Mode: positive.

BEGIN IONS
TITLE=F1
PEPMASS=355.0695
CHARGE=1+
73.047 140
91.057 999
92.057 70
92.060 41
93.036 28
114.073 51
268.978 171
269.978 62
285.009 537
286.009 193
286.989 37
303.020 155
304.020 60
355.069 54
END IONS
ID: Likely siloxane background ion. Estimated probability 0.95. Elutes at 9.2 min.

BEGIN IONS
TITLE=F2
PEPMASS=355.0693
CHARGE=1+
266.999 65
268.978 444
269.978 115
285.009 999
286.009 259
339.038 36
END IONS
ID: Likely siloxane background ion. Estimated probability 0.95. Elutes at 8.8 min.

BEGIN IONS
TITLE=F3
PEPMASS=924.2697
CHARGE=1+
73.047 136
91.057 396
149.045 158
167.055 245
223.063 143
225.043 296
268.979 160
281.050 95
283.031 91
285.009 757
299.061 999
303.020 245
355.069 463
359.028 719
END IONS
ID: Likely siloxane background ion. Estimated probability 0.95. Elutes at 9.3 min.

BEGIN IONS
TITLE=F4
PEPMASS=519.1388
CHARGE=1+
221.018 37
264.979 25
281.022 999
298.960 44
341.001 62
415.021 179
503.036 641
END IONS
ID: Likely siloxane background ion. This scan alone may not settle the call. Estimated probability 0.93. Elutes at 8.6 min.

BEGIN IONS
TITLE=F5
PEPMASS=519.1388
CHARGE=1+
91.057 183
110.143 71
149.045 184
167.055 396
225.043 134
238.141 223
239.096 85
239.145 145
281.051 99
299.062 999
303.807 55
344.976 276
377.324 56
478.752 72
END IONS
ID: Likely siloxane background ion. Estimated probability 0.95. Elutes at 8.6 min.

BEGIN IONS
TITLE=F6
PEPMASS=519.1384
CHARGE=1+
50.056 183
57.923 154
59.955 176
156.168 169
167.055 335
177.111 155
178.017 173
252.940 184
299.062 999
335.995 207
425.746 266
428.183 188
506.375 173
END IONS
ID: Likely siloxane background ion. This scan alone may not settle the call. Estimated probability 0.93. Elutes at 9.1 min.

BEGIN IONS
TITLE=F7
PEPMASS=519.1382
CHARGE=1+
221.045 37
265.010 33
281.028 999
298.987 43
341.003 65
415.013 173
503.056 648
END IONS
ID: Likely siloxane background ion. This scan alone may not settle the call. Estimated probability 0.93. Elutes at 8.6 min.

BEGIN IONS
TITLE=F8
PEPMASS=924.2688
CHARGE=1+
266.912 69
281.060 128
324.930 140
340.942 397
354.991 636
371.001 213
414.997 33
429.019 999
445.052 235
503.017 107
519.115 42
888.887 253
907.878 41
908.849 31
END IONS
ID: Likely siloxane background ion. This scan alone may not settle the call. Estimated probability 0.93. Elutes at 9.1 min.

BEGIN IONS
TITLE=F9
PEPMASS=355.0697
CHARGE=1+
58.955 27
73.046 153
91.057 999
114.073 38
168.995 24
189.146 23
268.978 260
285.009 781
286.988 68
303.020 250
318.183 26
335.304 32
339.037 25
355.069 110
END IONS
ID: Likely siloxane background ion. Estimated probability 0.95. Elutes at 8.7 min.

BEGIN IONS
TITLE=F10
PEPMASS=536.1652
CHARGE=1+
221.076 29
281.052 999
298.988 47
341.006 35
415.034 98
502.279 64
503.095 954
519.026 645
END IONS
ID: Likely siloxane background ion. This scan alone may not settle the call. Estimated probability 0.93. Elutes at 8.7 min.

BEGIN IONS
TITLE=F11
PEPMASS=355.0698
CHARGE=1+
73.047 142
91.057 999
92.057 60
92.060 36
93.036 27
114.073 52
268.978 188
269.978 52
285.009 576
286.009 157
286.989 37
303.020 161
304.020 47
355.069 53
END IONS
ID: Likely siloxane background ion. Estimated probability 0.95. Elutes at 9.2 min.

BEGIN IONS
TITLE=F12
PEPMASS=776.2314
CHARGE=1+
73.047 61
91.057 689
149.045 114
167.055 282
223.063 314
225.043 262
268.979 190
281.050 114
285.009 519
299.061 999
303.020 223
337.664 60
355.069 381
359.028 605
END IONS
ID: Fragments with one fitting formula: 149.045 C5H9O5+. Elutes at 8.9 min.

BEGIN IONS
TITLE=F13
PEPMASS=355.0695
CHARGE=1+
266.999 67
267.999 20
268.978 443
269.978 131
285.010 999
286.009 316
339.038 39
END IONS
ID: Likely siloxane background ion. Estimated probability 0.95. Elutes at 9.2 min.

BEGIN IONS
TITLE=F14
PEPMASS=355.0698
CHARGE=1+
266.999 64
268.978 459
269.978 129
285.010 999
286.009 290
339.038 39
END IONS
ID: Likely siloxane background ion. Estimated probability 0.95. Elutes at 9.2 min.

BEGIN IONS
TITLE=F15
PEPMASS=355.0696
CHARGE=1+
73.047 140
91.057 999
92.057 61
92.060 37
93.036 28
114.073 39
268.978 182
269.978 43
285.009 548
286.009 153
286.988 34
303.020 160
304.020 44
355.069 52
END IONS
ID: Likely siloxane background ion. Estimated probability 0.95. Elutes at 9.0 min.

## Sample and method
Organism: Cyanobacteria
Acquired on: LTQ Orbitrap Elite
Study design: High-resolution MS2 and MS3 fragmentation experiments on the cyanobacterial natural product toronamide, acquired in targeted and data-dependent modes with HCD and CID. The runs compare acquisition methods rather than biological conditions.
Preparation in this study: LTQ Orbitrap Elite, high-resolution Orbitrap readout; targeted and DDA MS2 and MS3 with HCD and CID fragmentation.
Run type: standard
Material: toronamide
Method: MS2 CID and HCD
Project: Toronamide high-resolution MS2 and MS3
Repository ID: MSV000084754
